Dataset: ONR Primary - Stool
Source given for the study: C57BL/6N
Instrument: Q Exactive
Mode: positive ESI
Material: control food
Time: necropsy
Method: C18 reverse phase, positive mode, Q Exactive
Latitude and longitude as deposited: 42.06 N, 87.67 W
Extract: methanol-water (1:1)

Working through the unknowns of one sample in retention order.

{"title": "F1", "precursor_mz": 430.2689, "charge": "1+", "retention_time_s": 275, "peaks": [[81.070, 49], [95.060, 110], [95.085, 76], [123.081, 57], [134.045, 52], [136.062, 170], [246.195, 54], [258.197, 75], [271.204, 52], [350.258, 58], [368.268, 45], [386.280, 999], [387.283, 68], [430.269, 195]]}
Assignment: Formula candidates: C24H36N3O4+ 0.85. Top candidate: [M+H]+ of C24H35N3O4. Under C24H36N3O4+: assigned ions: 386.280 C23H36N3O2+, 368.268 C23H34N3O+, 350.258 C23H32N3+, 271.204 C19H27O+, 258.197 C16H24N3+, 246.195 C15H24N3+, 134.045 C4H8NO4+, 123.081 C8H11O+, 95.085 C7H11+, 95.060 C5H7N2+, 81.070 C6H9+. Neutral losses: CO2 to 386.280.

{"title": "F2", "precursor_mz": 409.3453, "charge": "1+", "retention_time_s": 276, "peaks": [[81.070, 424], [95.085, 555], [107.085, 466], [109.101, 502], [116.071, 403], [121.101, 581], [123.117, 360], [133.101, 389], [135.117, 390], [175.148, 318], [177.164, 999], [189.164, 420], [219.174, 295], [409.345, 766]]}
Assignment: Fragments with one fitting formula: 135.117 C10H15+, 133.101 C10H13+, 123.117 C9H15+, 121.101 C9H13+, 116.071 C5H10NO2+, 109.101 C8H13+, 107.085 C8H11+, 95.085 C7H11+, 81.070 C6H9+.

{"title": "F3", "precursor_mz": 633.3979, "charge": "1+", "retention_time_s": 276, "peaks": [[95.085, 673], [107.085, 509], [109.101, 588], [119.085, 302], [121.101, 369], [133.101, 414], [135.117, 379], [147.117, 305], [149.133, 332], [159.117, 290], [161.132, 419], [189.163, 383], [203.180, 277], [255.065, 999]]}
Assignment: Fragments with one fitting formula: 161.132 C12H17+, 159.117 C12H15+, 149.133 C11H17+, 147.117 C11H15+, 135.117 C10H15+, 133.101 C10H13+, 121.101 C9H13+, 119.085 C9H11+, 109.101 C8H13+, 107.085 C8H11+, 95.085 C7H11+.

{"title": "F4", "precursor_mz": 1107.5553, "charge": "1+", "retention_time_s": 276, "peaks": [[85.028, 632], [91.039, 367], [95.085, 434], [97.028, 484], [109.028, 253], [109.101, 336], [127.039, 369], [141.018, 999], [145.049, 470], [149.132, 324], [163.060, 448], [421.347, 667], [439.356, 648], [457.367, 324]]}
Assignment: Fragments with one fitting formula: 163.060 C6H11O5+, 149.132 C11H17+, 145.049 C6H9O4+, 141.018 C6H5O4+, 127.039 C6H7O3+, 109.101 C8H13+, 109.028 C6H5O2+, 97.028 C5H5O2+, 95.085 C7H11+, 91.039 C3H7O3+, 85.028 C4H5O2+. Commonly read as 163.060 (hexose oxonium), though other structures fit.

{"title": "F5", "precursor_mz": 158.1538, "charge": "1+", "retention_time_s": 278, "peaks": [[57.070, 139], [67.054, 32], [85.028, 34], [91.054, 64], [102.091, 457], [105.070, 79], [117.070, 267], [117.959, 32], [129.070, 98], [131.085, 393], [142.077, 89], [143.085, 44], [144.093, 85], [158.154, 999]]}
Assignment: Ion formula probably C9H20NO+.

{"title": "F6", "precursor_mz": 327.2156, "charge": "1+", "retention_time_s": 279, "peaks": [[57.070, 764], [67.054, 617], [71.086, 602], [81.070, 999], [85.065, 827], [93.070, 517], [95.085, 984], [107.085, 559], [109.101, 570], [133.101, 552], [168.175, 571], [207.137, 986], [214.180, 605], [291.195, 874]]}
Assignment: Neutral losses: 2 H2O to 291.195. Fragments with one fitting formula: 168.175 C11H22N+, 133.101 C10H13+, 109.101 C8H13+, 107.085 C8H11+, 95.085 C7H11+, 93.070 C7H9+, 85.065 C5H9O+, 81.070 C6H9+, 71.086 C5H11+, 67.054 C5H7+, 57.070 C4H9+.

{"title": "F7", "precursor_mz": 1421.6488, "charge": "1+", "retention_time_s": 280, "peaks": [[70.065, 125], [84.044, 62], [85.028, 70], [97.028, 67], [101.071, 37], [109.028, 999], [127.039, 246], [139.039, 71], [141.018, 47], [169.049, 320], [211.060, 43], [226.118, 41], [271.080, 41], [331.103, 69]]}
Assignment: Fragments with one fitting formula: 169.049 C8H9O4+, 139.039 C7H7O3+, 127.039 C6H7O3+, 109.028 C6H5O2+, 97.028 C5H5O2+, 85.028 C4H5O2+, 84.044 C4H6NO+, 70.065 C4H8N+.

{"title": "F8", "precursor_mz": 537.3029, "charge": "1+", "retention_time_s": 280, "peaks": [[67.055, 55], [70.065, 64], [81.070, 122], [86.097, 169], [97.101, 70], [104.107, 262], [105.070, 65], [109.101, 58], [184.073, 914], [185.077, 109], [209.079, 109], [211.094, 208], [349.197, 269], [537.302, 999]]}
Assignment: Fragments with one fitting formula: 109.101 C8H13+, 105.070 C8H9+, 104.107 C5H14NO+, 97.101 C7H13+, 86.097 C5H12N+, 81.070 C6H9+, 70.065 C4H8N+, 67.055 C5H7+. Commonly read as 104.107 (choline), though other structures fit.

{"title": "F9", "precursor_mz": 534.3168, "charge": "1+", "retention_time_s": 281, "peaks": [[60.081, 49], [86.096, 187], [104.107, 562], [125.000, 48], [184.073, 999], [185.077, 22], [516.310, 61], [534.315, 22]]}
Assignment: Likely the lipid PC 18:2 (C26H48NO8P, [M+H]+).
Peak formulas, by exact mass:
534.315 = C26H49NO8P+ precursor
516.310 = C26H47NO7P+ (H2O lost)
184.073 = C5H15NO4P+
125.000 = C2H6O4P+
104.107 = C5H14NO+
86.096 = C5H12N+
60.081 = C3H10N+

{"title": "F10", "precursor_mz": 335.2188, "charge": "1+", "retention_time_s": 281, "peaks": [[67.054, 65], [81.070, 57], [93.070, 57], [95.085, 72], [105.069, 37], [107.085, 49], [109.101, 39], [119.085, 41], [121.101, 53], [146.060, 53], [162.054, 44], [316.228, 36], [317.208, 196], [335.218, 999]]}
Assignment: Ion formula probably C18H32NaO4+.
Peak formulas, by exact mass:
335.218 = C18H32NaO4+ precursor
317.208 = C18H30NaO3+ (H2O lost)
121.101 = C9H13+
119.085 = C9H11+
109.101 = C8H13+
107.085 = C8H11+
105.069 = C8H9+
95.085 = C7H11+
93.070 = C7H9+
81.070 = C6H9+
67.054 = C5H7+

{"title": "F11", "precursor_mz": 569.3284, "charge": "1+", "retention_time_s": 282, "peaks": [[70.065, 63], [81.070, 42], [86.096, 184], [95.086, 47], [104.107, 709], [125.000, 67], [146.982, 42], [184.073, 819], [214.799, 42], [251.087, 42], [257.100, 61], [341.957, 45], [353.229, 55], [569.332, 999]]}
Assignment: Fragments with one fitting formula: 104.107 C5H14NO+, 95.086 C7H11+, 86.096 C5H12N+, 81.070 C6H9+, 70.065 C4H8N+. Commonly read as 104.107 (choline), though other structures fit.

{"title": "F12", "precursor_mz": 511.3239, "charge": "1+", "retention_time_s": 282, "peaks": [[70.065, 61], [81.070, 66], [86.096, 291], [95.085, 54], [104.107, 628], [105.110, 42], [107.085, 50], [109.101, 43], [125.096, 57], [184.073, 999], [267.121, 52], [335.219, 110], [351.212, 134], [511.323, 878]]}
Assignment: Fragments with one fitting formula: 125.096 C8H13O+, 107.085 C8H11+, 104.107 C5H14NO+, 86.096 C5H12N+, 81.070 C6H9+, 70.065 C4H8N+. Commonly read as 104.107 (choline), though other structures fit.

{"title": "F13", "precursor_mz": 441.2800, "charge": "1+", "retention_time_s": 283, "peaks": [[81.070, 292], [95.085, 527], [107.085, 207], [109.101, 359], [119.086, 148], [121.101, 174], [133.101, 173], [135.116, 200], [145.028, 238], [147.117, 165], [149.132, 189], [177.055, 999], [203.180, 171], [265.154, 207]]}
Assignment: Fragments with one fitting formula: 149.132 C11H17+, 147.117 C11H15+, 135.116 C10H15+, 133.101 C10H13+, 121.101 C9H13+, 119.086 C9H11+, 109.101 C8H13+, 107.085 C8H11+, 95.085 C7H11+, 81.070 C6H9+.

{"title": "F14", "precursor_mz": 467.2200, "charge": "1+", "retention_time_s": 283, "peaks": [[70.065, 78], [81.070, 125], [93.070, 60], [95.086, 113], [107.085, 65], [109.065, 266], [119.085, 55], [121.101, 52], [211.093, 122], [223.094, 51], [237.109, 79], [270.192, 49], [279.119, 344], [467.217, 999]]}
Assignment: Fragments with one fitting formula: 121.101 C9H13+, 119.085 C9H11+, 109.065 C7H9O+, 107.085 C8H11+, 95.086 C7H11+, 93.070 C7H9+, 81.070 C6H9+, 70.065 C4H8N+. Commonly read as 70.065 (proline immonium), though other structures fit.

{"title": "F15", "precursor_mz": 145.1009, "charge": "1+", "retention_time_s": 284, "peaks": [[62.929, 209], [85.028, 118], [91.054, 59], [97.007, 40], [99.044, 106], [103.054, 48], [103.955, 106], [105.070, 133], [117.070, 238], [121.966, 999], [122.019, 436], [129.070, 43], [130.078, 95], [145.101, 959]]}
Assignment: Composition C11H13+; not identified further. A better scan would help confirm this. Some main peaks are unassigned, so the spectrum may be mixed.
